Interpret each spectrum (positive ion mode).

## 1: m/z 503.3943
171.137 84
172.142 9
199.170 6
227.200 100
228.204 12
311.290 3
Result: [M+H]+ of C28H54O7; a weak lead is CCCCCCCCCCCC(=O)OCCOCCOCCOCCOC(=O)CCCCCCC or something close to it. Elutes at 7.5 min.
Peak assignments: 171.137: C10H19O2+; 227.200: C14H27O2+
Ranked candidates for C28H54O7 [M+H]+: CCCCCCCCCCCC(=O)OCCOCCOCCOCCOC(=O)CCCCCCC: 0.67; other: 0.33

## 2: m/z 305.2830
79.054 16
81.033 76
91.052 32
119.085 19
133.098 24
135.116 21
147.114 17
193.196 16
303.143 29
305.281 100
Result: Tentative composition C21H37O+. Elutes at 6.9 min.

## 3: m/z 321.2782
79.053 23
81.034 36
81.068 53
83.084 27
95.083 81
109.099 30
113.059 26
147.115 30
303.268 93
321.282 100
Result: Low-mass fragments fit 113.059 C6H9O2+, 83.084 C6H11+, 81.034 C5H5O+, 79.053 C6H7+. Elutes at 6.4 min.

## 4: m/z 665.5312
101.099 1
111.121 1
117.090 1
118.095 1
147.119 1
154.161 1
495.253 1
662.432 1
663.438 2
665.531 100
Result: Low-mass fragments fit 117.090 C6H13O2+. Elutes at 10.0 min.

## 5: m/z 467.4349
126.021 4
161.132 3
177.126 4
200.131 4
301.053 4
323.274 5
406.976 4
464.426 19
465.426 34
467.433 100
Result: Low-mass fragments fit 161.132 C12H17+. Elutes at 11.9 min.

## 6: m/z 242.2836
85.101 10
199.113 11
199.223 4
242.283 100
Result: Composition C16H36N+; not identified further. Elutes at 10.0 min.

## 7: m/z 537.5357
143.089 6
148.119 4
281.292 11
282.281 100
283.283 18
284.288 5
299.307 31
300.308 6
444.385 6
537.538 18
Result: Tentative composition C34H69N2O2+. This spectrum alone may not be enough to confirm it. Elutes at 9.9 min.

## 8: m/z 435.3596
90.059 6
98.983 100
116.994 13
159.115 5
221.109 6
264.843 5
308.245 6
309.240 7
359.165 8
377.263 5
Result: [M+H]+ of C24H51O4P; a weak lead is Tris(2-ethylhexyl)phosphate, CCCCC(CC)COP(=O)(OCC(CC)CCCC)OCC(CC)CCCC or something close to it. Elutes at 10.0 min.
Peak assignments: 98.983: H4O4P+; 159.115: C12H15+
Ranked candidates for C24H51O4P [M+H]+: Tris(2-ethylhexyl)phosphate, CCCCC(CC)COP(=O)(OCC(CC)CCCC)OCC(CC)CCCC: 0.33; didodecyl hydrogen phosphate, CCCCCCCCCCCCOP(=O)(O)OCCCCCCCCCCCC: 0.04; trioctyl phosphate, CCCCCCCCOP(=O)(OCCCCCCCC)OCCCCCCCC: 0.03; other: 0.60

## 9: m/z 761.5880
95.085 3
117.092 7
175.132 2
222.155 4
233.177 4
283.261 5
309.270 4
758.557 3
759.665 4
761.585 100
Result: Low-mass fragments fit 95.085 C7H11+. Elutes at 10.0 min.

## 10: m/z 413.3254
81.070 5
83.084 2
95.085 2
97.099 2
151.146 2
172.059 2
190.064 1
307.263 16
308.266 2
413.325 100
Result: Tentative composition C24H45O5+. Elutes at 6.3 min.
Peak assignments: 81.070: C6H9+; 83.084: C6H11+; 95.085: C7H11+; 307.263: C20H35O2+; 413.325: C24H45O5+ (precursor)
Ranked candidates for C24H44O5 [M+H]+: CCCCCC=CCC=CCCCCCCCC(=O)OCCOCCOCCO: 0.32; CCCCCCCCCCCCCCCCC1(OC)C=CC(CC(=O)OC)OO1: 0.18; ethyl 8-acetyl-12-acetyloxy-8-methylheptadecanoate, CCCCCC(CCCC(C)(CCCCCCC(=O)OCC)C(C)=O)OC(C)=O: 0.05; CCCCC(C)(C)C(O)CCC1CCC2(OCCO2)C1CCCCCCC(=O)O: 0.03; other: 0.42

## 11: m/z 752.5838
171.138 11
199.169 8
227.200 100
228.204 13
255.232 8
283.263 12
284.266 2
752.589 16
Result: Ion C40H82NO11+, likely [M+NH4]+ of C40H78O11; structure open. Likely class: Glycerolipids. Elutes at 8.3 min.
Peak assignments: 171.138: C10H19O2+; 199.169: C12H23O2+; 227.200: C14H27O2+; 283.263: C18H35O2+; 752.589: C40H82NO11+ (precursor)
Ranked candidates for C40H78O11 [M+NH4]+: CCCCCCCCCCCC(=O)OCCOCCOCCOCCOCCOCCOCCOCCOC(=O)CCCCCCCCCCC: 0.30; CCCCCCCCCCCCCC(=O)OCCOCCOCCOCCOCCOCCOCCOCCOC(=O)CCCCCCCCC (in silico): 0.06; other: 0.64

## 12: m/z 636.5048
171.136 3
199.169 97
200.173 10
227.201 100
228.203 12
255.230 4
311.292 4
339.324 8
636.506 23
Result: Composition C34H70NO9+; not identified further. Elutes at 7.9 min.

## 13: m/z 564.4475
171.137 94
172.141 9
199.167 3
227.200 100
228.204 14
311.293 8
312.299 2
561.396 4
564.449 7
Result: Tentative composition C30H62NO8+. Another ion of the same compound would help confirm this. Elutes at 7.5 min.

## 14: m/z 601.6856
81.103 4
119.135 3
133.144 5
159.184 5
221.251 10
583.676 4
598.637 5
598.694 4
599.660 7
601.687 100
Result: Low-mass fragments fit 159.184 C9H23N2+, 133.144 C5H17N4+. Elutes at 7.0 min.

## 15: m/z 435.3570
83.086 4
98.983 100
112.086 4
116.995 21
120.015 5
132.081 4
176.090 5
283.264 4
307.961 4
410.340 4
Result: Ion C24H52O4P+, likely [M+H]+ of C24H51O4P; structure open. Likely class: Organic phosphoric acids and derivatives. This scan alone may not settle the call. Elutes at 11.8 min.
Peak assignments: 98.983: H4O4P+
Ranked candidates for C24H51O4P [M+H]+: Tris(2-ethylhexyl)phosphate, CCCCC(CC)COP(=O)(OCC(CC)CCCC)OCC(CC)CCCC: 0.27; didodecyl hydrogen phosphate, CCCCCCCCCCCCOP(=O)(O)OCCCCCCCCCCCC: 0.03; other: 0.70

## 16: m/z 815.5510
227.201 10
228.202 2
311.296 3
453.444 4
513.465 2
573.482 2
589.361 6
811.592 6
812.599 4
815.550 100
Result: No confident match or formula. Elutes at 8.1 min.

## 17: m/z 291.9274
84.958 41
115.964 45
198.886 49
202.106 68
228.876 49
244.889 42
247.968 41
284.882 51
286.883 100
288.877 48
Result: Likely inorganic or metal-containing ion. Elutes at 10.2 min.

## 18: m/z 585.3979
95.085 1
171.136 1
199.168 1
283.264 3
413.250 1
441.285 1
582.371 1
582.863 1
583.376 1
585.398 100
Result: Low-mass fragments fit 95.085 C7H11+. Elutes at 6.8 min.

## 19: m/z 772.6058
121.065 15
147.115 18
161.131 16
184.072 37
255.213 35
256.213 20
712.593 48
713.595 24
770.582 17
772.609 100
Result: Low-mass fragments fit 161.131 C12H17+. Elutes at 11.9 min.

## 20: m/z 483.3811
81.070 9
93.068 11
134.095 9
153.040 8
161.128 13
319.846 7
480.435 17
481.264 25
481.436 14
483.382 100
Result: Low-mass fragments fit 134.095 C9H12N+, 81.070 C6H9+. Elutes at 9.4 min.

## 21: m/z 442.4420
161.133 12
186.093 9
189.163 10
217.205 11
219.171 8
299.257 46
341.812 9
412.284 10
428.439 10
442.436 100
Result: Ranked ion formulas (unconfirmed): C31H56N+, score 0.09. Elutes at 10.1 min.

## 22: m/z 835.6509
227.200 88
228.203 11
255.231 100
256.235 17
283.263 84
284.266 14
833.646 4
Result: Tentative composition C46H91O12+. Another ion of the same compound would help confirm this. Elutes at 9.1 min.
Peak assignments: 227.200: C14H27O2+; 255.231: C16H31O2+; 283.263: C18H35O2+

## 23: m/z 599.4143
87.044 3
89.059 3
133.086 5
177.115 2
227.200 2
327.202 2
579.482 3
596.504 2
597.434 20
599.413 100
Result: Tentative composition C33H59O9+. Elutes at 7.7 min.

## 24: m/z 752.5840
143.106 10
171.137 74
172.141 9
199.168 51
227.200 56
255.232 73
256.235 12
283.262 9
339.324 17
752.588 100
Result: Ion C40H82NO11+, likely [M+NH4]+ of C40H78O11; structure open. Elutes at 7.8 min.
Peak assignments: 143.106: C8H15O2+; 171.137: C10H19O2+; 199.168: C12H23O2+; 227.200: C14H27O2+; 283.262: C18H35O2+; 339.324: C22H43O2+; 752.588: C40H82NO11+ (precursor)
Ranked candidates for C40H78O11 [M+NH4]+: CCCCCCCCCCCC(=O)OCCOCCOCCOCCOCCOCCOCCOCCOC(=O)CCCCCCCCCCC: 0.30; CCCCCCCCCCCCCC(=O)OCCOCCOCCOCCOCCOCCOCCOCCOC(=O)CCCCCCCCC (in silico): 0.06; other: 0.64

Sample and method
Organism or sample type: Homo sapiens
Mass spectrometer: maXis
Study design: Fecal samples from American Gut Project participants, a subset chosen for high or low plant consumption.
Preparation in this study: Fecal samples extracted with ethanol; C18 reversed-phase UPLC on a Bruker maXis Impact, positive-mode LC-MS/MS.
Run details: material: feces; method: C18 RP-UPLC, Bruker maXis Impact, positive mode; extract: ethanol
Data set: AGP high/low plant consumption subset
Tags: fecal, human
Accession: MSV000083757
